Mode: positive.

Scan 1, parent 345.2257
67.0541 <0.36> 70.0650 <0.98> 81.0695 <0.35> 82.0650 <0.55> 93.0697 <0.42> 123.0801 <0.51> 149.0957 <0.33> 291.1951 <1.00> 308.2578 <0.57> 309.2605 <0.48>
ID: Precursor loses 3 H2O to 291.1951. Low-mass fragments fit 149.0957 C10H13O+, 123.0801 C8H11O+, 93.0697 C7H9+, 82.0650 C5H8N+, 81.0695 C6H9+, 70.0650 C4H8N+, 67.0541 C5H7+. Commonly read as 70.0650 (proline immonium), though other structures fit. tR 5.0 min.

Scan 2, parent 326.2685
55.0544 <0.19> [C4H7+] 59.0493 <0.34> [C3H7O+] 67.0542 <0.21> [C5H7+] 69.0697 <0.18> [C5H9+] 81.0696 <0.22> [C6H9+] 82.0649 <0.74> [C5H8N+] 93.0697 <0.22> [C7H9+] 94.0650 <0.23> [C6H8N+] 308.2574 <1.00> [C19H34NO2+ loss of H2O] 326.2690 <0.19> [C19H36NO3+ precursor]
ID: A weak lead: SPB 19:3;O3, C19H35NO3, [M+H]+. tR 5.0 min.

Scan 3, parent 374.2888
70.0650 <0.19> [C4H8N+] 88.0755 <1.00> [C4H10NO+] 188.1643 <0.22> [C10H22NO2+] 260.1861 <0.09> [C13H26NO4+] 374.2883 <0.18> [C20H40NO5+ precursor]
ID: C20H40NO5+; most likely C20H39NO5 as [M+H]+. No structure assigned. tR 5.0 min.

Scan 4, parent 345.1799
57.0700 <0.15> [C4H9+] 70.0650 <1.00> [C4H8N+] 81.0697 <0.15> [C6H9+] 82.0649 <0.20> [C5H8N+] 105.0696 <0.13> [C8H9+] 202.1222 <0.29> [C13H16NO+] 230.1164 <0.19> [C14H16NO2+] 291.1947 <0.21> 308.2576 <0.17> 309.2601 <0.15>
ID: C19H25N2O4+; most likely C19H24N2O4 as [M+H]+. No structure assigned. tR 5.0 min.
Structure candidates for C19H24N2O4 [M+H]+, most likely first: 0.15 O=C(O)C1CCCN1C(=O)C1CCCN1C(=O)CCc1ccccc1 (in silico); 0.85 other

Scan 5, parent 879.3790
117.0333 <0.26> [C8H5O+] 145.0282 <0.75> [C9H5O2+] 177.0543 <1.00> [C10H9O3+] 201.0545 <0.11> [C12H9O3+] 291.0663 <0.13> 323.0905 <0.46> [C19H15O5+] 411.1892 <0.09> [C23H27N2O5+] 439.1861 <0.30> [C24H27N2O6+] 587.2405 <0.12> [C38H35O6+] 615.2331 <0.37> [C34H35N2O9+]
ID: C48H55N4O12+; most likely C48H54N4O12 as [M+H]+. No structure assigned. tR 5.1 min.

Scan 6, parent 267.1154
72.0443 <0.34> [C3H6NO+] 78.0370 <0.28> [C2H8NS+] 81.0696 <0.19> [C6H9+] 91.0669 <0.16> 102.0371 <0.28> [C4H8NS+] 120.0808 <0.23> [C8H10N+] 132.0474 <0.16> [C5H10NOS+] 149.0742 <0.57> [C5H13N2OS+] 190.0859 <1.00> [C11H12NO2+ loss of C2H7NS] 267.1153 <0.71> [C13H19N2O2S+ precursor]
ID: [M+H]+ of C13H18N2O2S, probably 3-[(2-phenylacetyl)amino]-N-(2-sulfanylethyl)propanamide, O=C(CCNC(=O)Cc1ccccc1)NCCS. tR 5.1 min.
Structure candidates for C13H18N2O2S [M+H]+, most likely first: 0.71 3-[(2-phenylacetyl)amino]-N-(2-sulfanylethyl)propanamide, O=C(CCNC(=O)Cc1ccccc1)NCCS; 0.29 other

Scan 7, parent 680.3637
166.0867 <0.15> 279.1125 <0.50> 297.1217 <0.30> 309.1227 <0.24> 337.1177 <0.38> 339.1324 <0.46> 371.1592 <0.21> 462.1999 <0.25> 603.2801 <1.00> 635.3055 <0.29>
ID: Precursor loses C2H7N to 635.3055. tR 5.1 min.

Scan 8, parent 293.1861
55.0544 <0.12> [C4H7+] 67.0542 <0.08> [C5H7+] 81.0697 <0.09> [C6H9+] 83.0853 <0.13> [C6H11+] 95.0852 <0.07> [C7H11+] 108.0806 <0.85> [C7H10N+] 150.0912 <0.15> [C9H12NO+] 168.1016 <1.00> [C9H14NO2+] 275.2002 <0.09> 293.1839 <0.10> [C16H25N2O3+ precursor]
ID: Best ion formula, uncertain: C16H25N2O3+. This scan alone may not settle the call. tR 5.1 min.

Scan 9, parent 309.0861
59.0493 <0.31> 67.0542 <0.17> [C5H7+] 81.0697 <0.25> 95.0854 <0.19> 206.0835 <0.33> [C14H10N2+•] 263.0807 <1.00> [C16H11N2O2+ loss of CH2O2] 273.1838 <0.13> 281.0923 <0.21> [C16H13N2O3+ loss of CO] 291.1953 <0.18> 309.0869 <0.82> [C17H13N2O4+ precursor]
ID: [M+H]+ of C17H12N2O4, probably Flazin, O=C(O)c1cc2c([nH]c3ccccc32)c(-c2ccc(CO)o2)n1. Class: Harmala alkaloids. tR 5.1 min.
Structure candidates for C17H12N2O4 [M+H]+, most likely first: 0.71 Flazin, O=C(O)c1cc2c([nH]c3ccccc32)c(-c2ccc(CO)o2)n1; 0.29 other

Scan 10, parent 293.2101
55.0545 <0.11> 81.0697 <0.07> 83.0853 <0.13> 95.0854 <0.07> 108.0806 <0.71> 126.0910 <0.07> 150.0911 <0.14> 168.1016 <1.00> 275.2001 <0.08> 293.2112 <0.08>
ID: The ion is C18H29O3+. Some main peaks are unassigned, so the spectrum may be mixed. tR 5.1 min.

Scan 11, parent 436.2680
55.0544 <0.05> [C4H7+] 67.0543 <0.13> [C5H7+] 81.0698 <0.09> [C6H9+] 93.0698 <0.06> [C7H9+] 105.0697 <0.04> [C8H9+] 109.1011 <0.14> [C8H13+] 124.0391 <1.00> 173.1172 <0.13> [C9H17O3+] 189.1121 <0.04> [C9H17O4+] 436.2688 <0.06> [C24H38NO6+ precursor]
ID: Best ion formula, uncertain: C24H38NO6+. This spectrum alone may not be enough to confirm it. tR 5.1 min.

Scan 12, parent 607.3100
120.0806 <0.04> [C8H10N+] 124.0754 <0.19> [C7H10NO+] 138.0909 <0.08> [C8H12NO+] 164.0701 <0.05> [C9H10NO2+] 180.1016 <1.00> [C10H14NO2+] 303.1697 <0.43> [C17H23N2O3+] 482.2259 <0.06> [C26H32N3O6+]
ID: C33H43N4O7+; most likely C33H42N4O7 as [M+H]+. No structure assigned. Class: Tetrapyrroles and derivatives. tR 5.2 min.

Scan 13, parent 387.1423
81.0697 <0.16> [C6H9+] 103.0540 <0.16> [C8H7+] 131.0492 <0.17> [C9H7O+] 137.0595 <1.00> [C8H9O2+] 151.0386 <0.34> [C8H7O3+] 163.0746 <0.19> [C10H11O2+] 181.0490 <0.19> [C9H9O4+] 191.0702 <0.51> [C11H11O3+] 369.2420 <0.18> 387.1449 <0.38> [C21H23O7+ precursor]
ID: Best ion formula, uncertain: C21H23O7+. This scan alone may not settle the call. tR 5.2 min.

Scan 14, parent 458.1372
67.0541 <0.05> [C5H7+] 70.0650 <0.08> [C4H8N+] 81.0696 <0.07> [C6H9+] 93.0696 <0.05> [C7H9+] 116.0705 <0.14> [C5H10NO2+] 228.0472 <1.00> [C13H10NOS+] 256.0417 <0.08> [C14H10NO2S+] 274.0521 <0.13> [C14H12NO3S+] 315.0786 <0.32> [C16H15N2O3S+] 343.0742 <0.15> [C17H15N2O4S+]
ID: Best ion formula, uncertain: C22H24N3O6S+. Class: Carboxylic acids and derivatives. tR 5.2 min.
Structure candidates for C22H23N3O6S [M+H]+, most likely first: 0.16 O=C(NC(CO)C(=O)N1CCCC1C(=O)O)C1CSC(c2ccc3ccccc3c2O)=N1 (in silico); 0.84 other

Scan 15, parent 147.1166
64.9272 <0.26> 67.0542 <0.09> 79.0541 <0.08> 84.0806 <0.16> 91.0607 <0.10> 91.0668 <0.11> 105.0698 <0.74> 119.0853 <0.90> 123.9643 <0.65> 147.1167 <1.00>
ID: Precursor loses C2H4 to 119.0853, C3H6 to 105.0698. Low-mass fragments fit 119.0853 C9H11+, 105.0698 C8H9+, 79.0541 C6H7+, 67.0542 C5H7+. tR 5.2 min.

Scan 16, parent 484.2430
81.0697 <0.06> [C6H9+] 110.0598 <0.08> [C6H8NO+] 110.0711 <0.08> [C5H8N3+] 152.0703 <0.17> [C8H10NO2+] 166.0859 <0.11> [C9H12NO2+] 180.1018 <0.15> [C10H14NO2+] 271.1436 <0.18> [C16H19N2O2+] 303.1694 <0.08> [C17H23N2O3+] 331.1642 <0.31> [C18H23N2O4+] 359.1590 <1.00> [C19H23N2O5+]
ID: C26H34N3O6+; most likely C26H33N3O6 as [M+H]+. No structure assigned. tR 5.2 min.

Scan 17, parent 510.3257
55.0544 <0.37> [C4H7+] 67.0541 <0.59> [C5H7+] 71.0854 <0.34> [C5H11+] 81.0697 <0.56> [C6H9+] 93.0697 <0.47> [C7H9+] 97.1011 <0.29> [C7H13+] 107.0851 <0.29> [C8H11+] 189.1122 <0.40> [C9H17O4+] 277.2157 <1.00> [C18H29O2+] 295.2263 <0.42>
ID: C24H48NO10+; most likely C24H44O10 as [M+NH4]+. No structure assigned. tR 5.2 min.

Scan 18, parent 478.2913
60.0809 <0.09> [C3H10N+] 86.0963 <0.22> [C5H12N+] 104.1068 <1.00> [C5H14NO+] 124.9997 <0.13> [C2H6O4P+] 184.0729 <0.25> [C5H15NO4P+]
ID: C23H45NO7P+; most likely C23H44NO7P as [M+H]+. No structure assigned. Class: Glycerophospholipids. tR 5.3 min.

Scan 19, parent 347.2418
67.0542 <0.32> [C5H7+] 79.0540 <0.17> [C6H7+] 81.0697 <0.42> [C6H9+] 93.0697 <0.21> [C7H9+] 95.0854 <0.30> [C7H11+] 109.1010 <0.18> [C8H13+] 121.1010 <0.16> [C9H13+] 275.2000 <0.56> [C18H27O2+ loss of H8O4] 293.2104 <1.00> [C18H29O3+ loss of 3 H2O] 311.2210 <0.17> [C18H31O4+ loss of 2 H2O]
ID: C18H35O6+; most likely C18H34O6 as [M+H]+. No structure assigned. Class: Fatty Acyls. tR 5.3 min.
Structure candidates for C18H34O6 [M+H]+, most likely first: 0.30 Phloionic acid, O=C(O)CCCCCCCC(O)C(O)CCCCCCCC(=O)O; 0.70 other

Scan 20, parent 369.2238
67.0542 <0.10> [C5H7+] 81.0697 <0.12> [C6H9+] 93.0698 <0.10> [C7H9+] 95.0853 <0.11> [C7H11+] 105.0696 <0.07> [C8H9+] 107.0854 <0.10> [C8H11+] 109.0644 <0.06> [C7H9O+] 119.0848 <0.06> [C9H11+] 121.1007 <0.07> [C9H13+] 369.2229 <1.00> [C18H34NaO6+ precursor]
ID: Best ion formula, uncertain: C18H34NaO6+. tR 5.3 min.

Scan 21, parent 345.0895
81.0699 <0.06> [C6H9+] 82.0649 <0.14> [C5H8N+] 182.0599 <0.11> [C12H8NO+] 194.0599 <0.05> [C13H8NO+] 228.0473 <1.00> [C13H10NOS+] 256.0417 <0.07> [C14H10NO2S+ loss of C3H7NO2] 274.0527 <0.15> [C14H12NO3S+ loss of C3H5NO] 308.2579 <0.13> 309.2593 <0.06> 345.0897 <0.21> [C17H17N2O4S+ precursor]
ID: C17H17N2O4S+; most likely C17H16N2O4S as [M+H]+. No structure assigned. tR 5.3 min.

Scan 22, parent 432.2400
55.0544 <0.08> [C4H7+] 67.0542 <0.12> [C5H7+] 81.0697 <0.15> [C6H9+] 93.0697 <0.10> [C7H9+] 100.0214 <0.72> [C4H6NS+] 114.0659 <0.11> 146.0269 <1.00> [C5H8NO2S+] 293.2099 <0.16> [C18H29O3+] 414.2288 <0.21> [C21H36NO5S+ loss of H2O] 432.2386 <0.30> [C21H38NO6S+ precursor]
ID: Best ion formula, uncertain: C21H38NO6S+. This scan alone may not settle the call. tR 5.3 min.

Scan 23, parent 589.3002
299.1391 <0.14> [C17H19N2O3+] 318.1600 <0.13> [C20H20N3O+] 333.1828 <0.48> [C21H23N3O+•] 346.1904 <0.94> [C22H24N3O+] 348.2066 <0.28> [C22H26N3O+] 392.1984 <0.13> 406.2102 <0.21> [C24H28N3O3+] 464.2170 <0.75> [C26H30N3O5+] 465.2243 <0.40> [C26H31N3O5+•] 589.3004 <1.00> [C33H41N4O6+ precursor]
ID: C33H41N4O6+; most likely C33H40N4O6 as [M+H]+. No structure assigned. tR 5.4 min.
Structure candidates for C33H40N4O6 [M+H]+, most likely first: 0.10 CC=C1C(=CC2=NC(=Cc3[nH]c(CC4NC(=O)C(CC)=C4C)c(C)c3CCC(=O)O)C(CCC(=O)O)=C2C)NC(=O)C1C (in silico); 0.90 other

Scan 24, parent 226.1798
55.0544 <0.27> [C4H7+] 81.0697 <0.32> [C6H9+] 83.0853 <0.32> [C6H11+] 95.0853 <0.23> [C7H11+] 116.9717 <0.23> 117.9796 <0.34> 161.9695 <0.24> 163.1479 <0.27> [C12H19+ loss of CH5NO2] 180.1743 <0.45> [C12H22N+ loss of CH2O2] 226.1796 <1.00> [C13H24NO2+ precursor]
ID: Best ion formula, uncertain: C13H24NO2+. tR 5.4 min.
Structure candidates for C13H25NO3 [M+H-H2O]+, most likely first: 0.11 13-amino-13-oxotridecanoic acid, NC(=O)CCCCCCCCCCCC(=O)O (in silico); 0.89 other

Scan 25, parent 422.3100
55.0544 <0.48> [C4H7+] 67.0541 <0.75> [C5H7+] 79.0540 <0.44> [C6H7+] 81.0697 <1.00> [C6H9+] 83.0853 <0.47> [C6H11+] 93.0698 <0.49> [C7H9+] 97.1010 <0.52> [C7H13+] 125.0960 <0.49> [C8H13O+] 195.1379 <0.50> [C12H19O2+] 277.2155 <0.89> [C18H29O2+]
ID: Probably MG 18:1;O3, C21H40O7, as [M+NH4]+. tR 5.4 min.

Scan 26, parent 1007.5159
133.1009 <0.05> [C10H13+] 145.1012 <0.05> [C11H13+] 335.2363 <0.18> 353.2466 <0.41> 371.2094 <0.06> [C16H35O7S+] 371.2568 <1.00> [C24H35O3+] 389.2683 <0.07> [C24H37O4+] 406.2952 <0.06> [C24H40NO4+] 424.3046 <0.57> 504.2612 <0.32>
ID: Best ion formula, uncertain: C48H83N2O16S2+. tR 5.4 min.
Structure candidates for C24H41NO8S [2M+H]+, most likely first: 0.16 CC(CCC(=O)O)C1CCC2C3C(O)CC4CC(N)(OS(=O)(=O)O)CCC4(C)C3CC(O)C12C (in silico); 0.84 other

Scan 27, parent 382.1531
57.0336 <0.05> [C3H5O+] 69.0698 <0.10> [C5H9+] 81.0698 <0.05> [C6H9+] 105.0691 <0.04> [C8H9+] 134.0458 <0.07> [C5H4N5+] 182.0492 <1.00> [C6H8N5S+] 194.0490 <0.23> [C7H8N5S+] 250.1116 <0.71> [C11H16N5S+] 382.1533 <0.61> [C16H24N5O4S+ precursor]
ID: [M+H]+ of C16H23N5O4S, probably CSc1nc(NCC=C(C)C)c2ncn(C3OC(CO)C(O)C3O)c2n1. tR 5.4 min.
Structure candidates for C16H23N5O4S [M+H]+, most likely first: 0.78 CSc1nc(NCC=C(C)C)c2ncn(C3OC(CO)C(O)C3O)c2n1; 0.22 other

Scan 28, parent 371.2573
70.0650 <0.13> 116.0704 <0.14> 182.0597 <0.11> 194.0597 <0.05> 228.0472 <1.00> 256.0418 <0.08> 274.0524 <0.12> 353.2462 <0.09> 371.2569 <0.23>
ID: Low-mass fragments fit 116.0704 C5H10NO2+, 70.0650 C4H8N+. tR 5.4 min.

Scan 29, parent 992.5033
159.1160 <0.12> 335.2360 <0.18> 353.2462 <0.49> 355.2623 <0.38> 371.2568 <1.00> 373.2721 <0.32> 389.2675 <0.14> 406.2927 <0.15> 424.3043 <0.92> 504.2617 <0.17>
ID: Low-mass fragments fit 159.1160 C12H15+. tR 5.5 min.

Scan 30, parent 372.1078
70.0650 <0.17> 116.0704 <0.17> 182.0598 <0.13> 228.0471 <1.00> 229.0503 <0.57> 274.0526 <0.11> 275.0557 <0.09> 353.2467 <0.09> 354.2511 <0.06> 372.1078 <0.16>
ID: Best ion formula, uncertain: C19H19N2O4S+. Class: Carboxylic acids and derivatives. The selected precursor is its M+1 isotope peak. tR 5.5 min.

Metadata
Organism or sample type: Mus musculus
Mass spectrometer: Q Exactive
Run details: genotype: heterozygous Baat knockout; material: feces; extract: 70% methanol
Data set: BAAT knockout mouse metabolome
